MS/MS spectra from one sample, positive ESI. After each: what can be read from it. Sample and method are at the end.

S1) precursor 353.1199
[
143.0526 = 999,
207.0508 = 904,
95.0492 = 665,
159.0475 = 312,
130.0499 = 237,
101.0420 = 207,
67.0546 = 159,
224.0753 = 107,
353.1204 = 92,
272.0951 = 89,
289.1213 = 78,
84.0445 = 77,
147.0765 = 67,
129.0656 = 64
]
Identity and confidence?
Ion C13H25N2O5S2+, likely [M+H]+ of C13H24N2O5S2; structure open. Likely class: Carboxylic acids and derivatives. Confidence 0.73. RT 0.7 min.
Peaks: 353.1204: C13H25N2O5S2+ precursor; 289.1213: C12H21N2O4S+ (loss of CH4OS); 272.0951: C12H18NO4S+ (loss of CH7NOS); 207.0508: C8H15O2S2+; 159.0475: C7H11O2S+; 147.0765: C5H11N2O3+; 143.0526: C7H11OS+; 130.0499: C5H8NO3+; 129.0656: C5H9N2O2+; 101.0420: C5H9S+; 95.0492: C6H7O+; 84.0445: C4H6NO+; 67.0546: C5H7+

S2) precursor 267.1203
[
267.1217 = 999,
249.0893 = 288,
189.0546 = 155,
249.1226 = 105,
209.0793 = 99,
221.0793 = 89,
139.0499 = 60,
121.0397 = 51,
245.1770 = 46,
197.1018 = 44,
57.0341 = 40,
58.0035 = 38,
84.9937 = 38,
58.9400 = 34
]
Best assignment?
Tentative composition C12H20NaO5+. This scan alone may not settle the call. RT 0.7 min.

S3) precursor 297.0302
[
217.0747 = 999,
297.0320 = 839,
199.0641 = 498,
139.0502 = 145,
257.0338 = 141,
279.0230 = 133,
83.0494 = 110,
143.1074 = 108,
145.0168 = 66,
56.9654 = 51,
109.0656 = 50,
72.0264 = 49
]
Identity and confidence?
Fragments with one fitting formula: 139.0502 C6H7N2O2+, 83.0494 C5H7O+. No confident formula. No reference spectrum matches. RT 0.8 min.

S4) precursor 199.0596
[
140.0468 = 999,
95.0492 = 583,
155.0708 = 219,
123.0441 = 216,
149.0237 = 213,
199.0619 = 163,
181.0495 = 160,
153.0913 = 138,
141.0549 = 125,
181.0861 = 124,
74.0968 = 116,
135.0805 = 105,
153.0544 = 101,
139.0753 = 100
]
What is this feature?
Tentatively Syringic acid, COc1cc(C(=O)O)cc(OC)c1O or a related isomer (C9H10O5, [M+H]+). Likely class: Benzene and substituted derivatives. Confidence 0.52. RT 0.8 min.
Candidates for C9H10O5 [M+H]+, with the chance of each: 0.29 Syringic acid, COc1cc(C(=O)O)cc(OC)c1O; 0.16 3-Hydroxy-4,5-dimethoxybenzoic acid, COc1cc(C(=O)O)cc(O)c1OC; 0.55 not listed
Peaks: 199.0619: C9H11O5+ precursor; 181.0495: C9H9O4+ (loss of H2O); 155.0708: C8H11O3+ (loss of CO2); 153.0544: C8H9O3+ (loss of CH2O2); 149.0237: C8H5O3+ (loss of CH6O2); 141.0549: C7H9O3+ (loss of C2H2O2); 140.0468: C7H8O3+•; 123.0441: C7H7O2+ (loss of C2H4O3); 95.0492: C6H7O+

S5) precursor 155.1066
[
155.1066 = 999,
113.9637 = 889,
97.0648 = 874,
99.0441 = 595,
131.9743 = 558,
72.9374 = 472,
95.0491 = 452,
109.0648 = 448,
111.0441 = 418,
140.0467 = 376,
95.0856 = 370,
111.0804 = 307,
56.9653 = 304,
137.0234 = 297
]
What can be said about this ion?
Ion C9H15O2+, likely [M+H]+ of C9H14O2; structure open. Confidence 0.85. RT 0.8 min.
Peaks: 155.1066: C9H15O2+ precursor; 111.0804: C7H11O+ (loss of C2H4O); 111.0441: C6H7O2+ (loss of C3H8); 109.0648: C7H9O+ (loss of C2H6O); 99.0441: C5H7O2+ (loss of C4H8); 97.0648: C6H9O+ (loss of C3H6O); 95.0856: C7H11+ (loss of C2H4O2); 95.0491: C6H7O+ (loss of C3H8O)

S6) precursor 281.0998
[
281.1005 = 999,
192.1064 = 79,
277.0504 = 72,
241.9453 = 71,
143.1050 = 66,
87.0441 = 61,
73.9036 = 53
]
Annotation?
Tentative composition C12H18NaO6+. This scan alone may not settle the call. RT 0.8 min.

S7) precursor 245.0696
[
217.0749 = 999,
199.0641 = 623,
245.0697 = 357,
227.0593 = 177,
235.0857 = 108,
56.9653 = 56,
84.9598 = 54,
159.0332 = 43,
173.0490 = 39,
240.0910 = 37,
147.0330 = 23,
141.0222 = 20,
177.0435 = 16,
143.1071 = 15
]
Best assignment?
Likely metal adduct ion. Confidence 0.85. RT 0.8 min.

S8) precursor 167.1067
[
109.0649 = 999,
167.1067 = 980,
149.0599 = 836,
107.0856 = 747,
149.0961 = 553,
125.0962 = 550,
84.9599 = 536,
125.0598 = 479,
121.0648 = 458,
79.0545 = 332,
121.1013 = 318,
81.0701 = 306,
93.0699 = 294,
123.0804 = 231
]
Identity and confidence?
Ion C10H15O2+, likely [M+H]+ of C10H14O2; structure open. Confidence 0.84. RT 0.9 min.
Peaks: 167.1067: C10H15O2+ precursor; 149.0961: C10H13O+ (loss of H2O); 125.0962: C8H13O+ (loss of C2H2O); 125.0598: C7H9O2+ (loss of C3H6); 123.0804: C8H11O+ (loss of C2H4O); 121.1013: C9H13+ (loss of CH2O2); 121.0648: C8H9O+ (loss of C2H6O); 109.0649: C7H9O+ (loss of C3H6O); 107.0856: C8H11+ (loss of C2H4O2); 93.0699: C7H9+ (loss of C3H6O2); 81.0701: C6H9+ (loss of C4H6O2); 79.0545: C6H7+ (loss of C4H8O2)

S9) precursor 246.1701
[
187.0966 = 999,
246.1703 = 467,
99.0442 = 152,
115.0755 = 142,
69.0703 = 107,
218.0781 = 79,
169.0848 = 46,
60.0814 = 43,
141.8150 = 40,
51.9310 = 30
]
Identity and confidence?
Ion C12H24NO4+, likely [M]+ of C12H24NO4; structure open. Confidence 0.87. RT 1.0 min.
Peaks: 246.1703: C12H24NO4+ precursor; 187.0966: C9H15O4+ (loss of C3H9N); 115.0755: C6H11O2+; 99.0442: C5H7O2+; 69.0703: C5H9+; 60.0814: C3H10N+

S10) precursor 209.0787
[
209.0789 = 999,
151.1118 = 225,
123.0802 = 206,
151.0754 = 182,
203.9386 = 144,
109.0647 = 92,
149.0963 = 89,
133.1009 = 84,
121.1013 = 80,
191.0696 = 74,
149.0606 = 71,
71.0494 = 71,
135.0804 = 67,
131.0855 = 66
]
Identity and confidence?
Fragments with one fitting formula: 133.1009 C10H13+, 123.0802 C8H11O+, 109.0647 C7H9O+, 71.0494 C4H7O+. No confident formula. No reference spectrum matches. RT 1.0 min.

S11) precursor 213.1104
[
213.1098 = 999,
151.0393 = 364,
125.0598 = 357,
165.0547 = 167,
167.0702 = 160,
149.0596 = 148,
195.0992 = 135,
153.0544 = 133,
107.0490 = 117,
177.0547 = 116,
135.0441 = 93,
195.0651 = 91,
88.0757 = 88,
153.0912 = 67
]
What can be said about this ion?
Neutral losses: H2O to 195.0992. Fragments with one fitting formula: 153.0912 C9H13O2+, 153.0544 C8H9O3+, 125.0598 C7H9O2+, 107.0490 C7H7O+, 88.0757 C4H10NO+. No confident formula. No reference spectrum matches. RT 1.0 min.

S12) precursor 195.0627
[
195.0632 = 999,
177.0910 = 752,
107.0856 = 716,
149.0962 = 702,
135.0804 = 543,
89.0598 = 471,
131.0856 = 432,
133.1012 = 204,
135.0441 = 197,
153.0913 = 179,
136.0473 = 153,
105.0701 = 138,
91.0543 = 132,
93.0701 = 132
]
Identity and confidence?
Tentative composition C8H12NaO4+. RT 1.0 min.

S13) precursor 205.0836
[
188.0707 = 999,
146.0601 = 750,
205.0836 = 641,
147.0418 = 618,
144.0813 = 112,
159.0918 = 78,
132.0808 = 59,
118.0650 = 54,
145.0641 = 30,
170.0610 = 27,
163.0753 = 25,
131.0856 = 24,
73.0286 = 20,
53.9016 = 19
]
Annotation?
Tentative composition C10H14NaO3+. This scan alone may not settle the call. Much of the strong signal is not assigned to this ion. RT 1.0 min.

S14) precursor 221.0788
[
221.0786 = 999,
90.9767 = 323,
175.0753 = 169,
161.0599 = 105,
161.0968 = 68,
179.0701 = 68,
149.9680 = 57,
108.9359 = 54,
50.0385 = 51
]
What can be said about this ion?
Tentative composition C10H14NaO4+. This scan alone may not settle the call. RT 1.0 min.

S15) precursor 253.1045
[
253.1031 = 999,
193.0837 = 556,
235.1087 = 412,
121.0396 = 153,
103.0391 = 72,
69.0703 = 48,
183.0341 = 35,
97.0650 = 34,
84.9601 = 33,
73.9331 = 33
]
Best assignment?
Neutral losses: C2H4O2 to 193.0837. Fragments with one fitting formula: 103.0391 C4H7O3+, 97.0650 C6H9O+, 69.0703 C5H9+. No confident formula. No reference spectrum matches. RT 1.0 min.

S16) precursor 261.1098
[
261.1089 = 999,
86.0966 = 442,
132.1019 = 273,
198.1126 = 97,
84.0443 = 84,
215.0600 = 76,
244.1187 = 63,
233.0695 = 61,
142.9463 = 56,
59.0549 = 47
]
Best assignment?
Fragments with one fitting formula: 132.1019 C6H14NO2+, 86.0966 C5H12N+, 84.0443 C4H6NO+. Possible markers: 86.0966 (leucine or isoleucine immonium), 84.0443 (glutamate or glutamine fragment). No confident formula. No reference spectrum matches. RT 1.1 min.

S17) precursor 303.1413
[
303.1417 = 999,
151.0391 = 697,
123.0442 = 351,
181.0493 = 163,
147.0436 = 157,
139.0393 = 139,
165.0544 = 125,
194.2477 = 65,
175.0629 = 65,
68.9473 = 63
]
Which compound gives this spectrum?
Tentative composition C12H24NaO7+. This ion alone may not settle the call. Confidence 0.71. RT 1.1 min.
Peaks: 303.1417: C12H24NaO7+ precursor; 165.0544: C9H9O3+; 151.0391: C8H7O3+; 147.0436: C9H7O2+; 139.0393: C7H7O3+; 123.0442: C7H7O2+

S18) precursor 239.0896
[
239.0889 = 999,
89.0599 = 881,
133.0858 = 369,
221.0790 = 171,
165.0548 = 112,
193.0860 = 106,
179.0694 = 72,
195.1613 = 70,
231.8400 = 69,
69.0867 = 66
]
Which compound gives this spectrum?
Ion C10H16NaO5+, likely [M+Na]+ of C10H16O5; structure open. This scan alone may not settle the call. Confidence 0.82. RT 1.1 min.
Peaks: 239.0889: C10H16NaO5+ precursor; 221.0790: C10H14NaO4+ (loss of H2O); 179.0694: C10H11O3+ (loss of H5NaO2); 165.0548: C9H9O3+ (loss of CH7NaO2); 133.0858: C6H13O3+; 89.0599: C4H9O2+

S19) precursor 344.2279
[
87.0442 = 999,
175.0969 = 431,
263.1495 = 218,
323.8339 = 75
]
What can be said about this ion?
Tentative composition C14H34NO8+. Confidence 0.51. RT 1.2 min.
Candidates for C14H30O8 [M+NH4]+, with the chance of each: 0.34 heptaethylene glycol, OCCOCCOCCOCCOCCOCCOCCO; 0.66 not listed
Peaks: 263.1495: C12H23O6+ (loss of C2H11NO2); 175.0969: C8H15O4+; 87.0442: C4H7O2+

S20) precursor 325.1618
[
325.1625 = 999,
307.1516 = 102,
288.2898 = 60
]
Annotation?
Composition C15H26NaO6+; not identified further. This scan alone may not settle the call. Confidence 0.95. RT 1.2 min.
Candidates for C15H26O6 [M+Na]+, with the chance of each: 0.11 CC(=O)CC1OCC(O)C(O)C1CC1OC1C(C)C(C)O; 0.05 CC(=O)CC1OCC(CC2OC2C(C)C(C)O)C(O)C1O; 0.84 not listed
Peaks: 325.1625: C15H26NaO6+ precursor; 307.1516: C15H24NaO5+ (loss of H2O)

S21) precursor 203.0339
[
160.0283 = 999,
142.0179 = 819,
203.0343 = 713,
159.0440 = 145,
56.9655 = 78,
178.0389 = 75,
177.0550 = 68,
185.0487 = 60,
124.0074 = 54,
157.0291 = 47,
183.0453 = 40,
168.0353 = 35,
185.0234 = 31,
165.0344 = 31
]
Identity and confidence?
Likely calcium adduct ion: CaC5H11N2O4+. Confidence 0.81. RT 1.2 min.

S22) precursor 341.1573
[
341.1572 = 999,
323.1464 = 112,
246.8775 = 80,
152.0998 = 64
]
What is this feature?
Tentative composition C15H26NaO7+. RT 1.4 min.

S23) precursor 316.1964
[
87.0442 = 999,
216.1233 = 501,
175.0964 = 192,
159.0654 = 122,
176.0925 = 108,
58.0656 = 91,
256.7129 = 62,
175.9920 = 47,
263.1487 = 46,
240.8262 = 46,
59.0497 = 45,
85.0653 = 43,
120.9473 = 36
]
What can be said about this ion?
Tentative composition C12H30NO8+. This ion alone may not settle the call. Confidence 0.77. RT 1.4 min.
Peaks: 263.1487: C12H23O6+ (loss of 2 H2O + NH3); 216.1233: C10H18NO4+; 159.0654: C7H11O4+; 87.0442: C4H7O2+; 85.0653: C5H9O+; 59.0497: C3H7O+; 58.0656: C3H8N+

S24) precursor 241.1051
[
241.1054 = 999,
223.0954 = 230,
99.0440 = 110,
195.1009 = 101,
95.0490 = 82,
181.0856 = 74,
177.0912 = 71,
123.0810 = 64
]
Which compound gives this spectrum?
Composition C10H18NaO5+; not identified further. This scan alone may not settle the call. RT 1.4 min.

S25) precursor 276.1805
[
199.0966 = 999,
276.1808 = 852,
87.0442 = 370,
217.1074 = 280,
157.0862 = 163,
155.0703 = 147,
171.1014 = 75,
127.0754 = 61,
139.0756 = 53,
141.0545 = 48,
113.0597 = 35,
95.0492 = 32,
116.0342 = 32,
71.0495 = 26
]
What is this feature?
Ion C13H26NO5+, likely [M]+ of C13H26NO5; structure open. Confidence 0.71. RT 1.4 min.
Candidates for C13H26NO5 [M]+, with the chance of each: 0.13 C[N+](C)(C)CCOC(=O)CC(O)CCCCC(=O)O (in silico); 0.87 not listed
Peaks: 276.1808: C13H26NO5+ precursor; 217.1074: C10H17O5+ (loss of C3H9N); 199.0966: C10H15O4+ (loss of C3H11NO); 171.1014: C9H15O3+; 157.0862: C8H13O3+; 141.0545: C7H9O3+; 139.0756: C8H11O2+; 127.0754: C7H11O2+; 87.0442: C4H7O2+

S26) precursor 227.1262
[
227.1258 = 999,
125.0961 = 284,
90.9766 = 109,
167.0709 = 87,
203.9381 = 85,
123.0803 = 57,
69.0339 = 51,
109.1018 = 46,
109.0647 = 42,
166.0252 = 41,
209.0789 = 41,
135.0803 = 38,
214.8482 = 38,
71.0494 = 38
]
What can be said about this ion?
Fragments with one fitting formula: 135.0803 C9H11O+, 125.0961 C8H13O+, 123.0803 C8H11O+, 109.0647 C7H9O+, 71.0494 C4H7O+, 69.0339 C4H5O+. No confident formula. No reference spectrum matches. RT 1.5 min.

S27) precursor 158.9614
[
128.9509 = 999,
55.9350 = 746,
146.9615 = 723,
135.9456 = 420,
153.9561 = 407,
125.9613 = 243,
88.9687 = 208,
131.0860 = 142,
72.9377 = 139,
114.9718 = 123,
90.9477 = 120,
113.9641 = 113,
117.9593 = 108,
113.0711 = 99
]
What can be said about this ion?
Likely inorganic or metal-containing ion. Confidence 0.80. RT 1.5 min.

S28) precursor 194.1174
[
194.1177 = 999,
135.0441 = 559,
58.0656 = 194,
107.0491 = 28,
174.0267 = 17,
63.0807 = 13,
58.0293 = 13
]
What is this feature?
Ion C11H16NO2+, likely [M]+ of C11H16NO2; structure open. Confidence 0.88. RT 1.5 min.
Candidates for C11H16NO2 [M]+, with the chance of each: 0.52 (4-carboxyphenyl)methyl-trimethylazanium, C[N+](C)(C)Cc1ccc(C(=O)O)cc1; 0.06 (3-carboxyphenyl)methyl-trimethylazanium, C[N+](C)(C)Cc1cccc(C(=O)O)c1; 0.42 not listed
Peaks: 194.1177: C11H16NO2+ precursor; 135.0441: C8H7O2+ (loss of C3H9N); 107.0491: C7H7O+ (loss of C4H9NO); 58.0656: C3H8N+

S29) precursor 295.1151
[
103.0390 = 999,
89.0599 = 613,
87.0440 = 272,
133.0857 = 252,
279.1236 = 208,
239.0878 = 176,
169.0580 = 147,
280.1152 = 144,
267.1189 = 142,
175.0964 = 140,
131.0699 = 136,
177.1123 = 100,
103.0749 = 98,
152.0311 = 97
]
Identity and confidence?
Fragments with one fitting formula: 133.0857 C6H13O3+, 131.0699 C6H11O3+, 103.0749 C5H11O2+, 103.0390 C4H7O3+, 89.0599 C4H9O2+, 87.0440 C4H7O2+. Possible markers: 133.0857 (polyethylene glycol unit), 89.0599 (polyethylene glycol unit). Formula candidates: C13H18F3O4+ (score 0.16, explains 62%); C13H20NaO6+ (score 0.09, explains 57%). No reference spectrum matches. RT 1.5 min.

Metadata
Species: Homo sapiens
Acquired on: Q Exactive
Preparation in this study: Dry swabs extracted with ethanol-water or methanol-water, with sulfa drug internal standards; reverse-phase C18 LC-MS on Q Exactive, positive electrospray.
Extract: ethanol-water (1:1)
Material: skin swab
Method: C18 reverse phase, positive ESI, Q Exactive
Treatment: bacteriophage therapy with antibiotics
Clinical group: Staphylococcus aureus device infection
Time: day 5
Title: Bacteriophage
Tags: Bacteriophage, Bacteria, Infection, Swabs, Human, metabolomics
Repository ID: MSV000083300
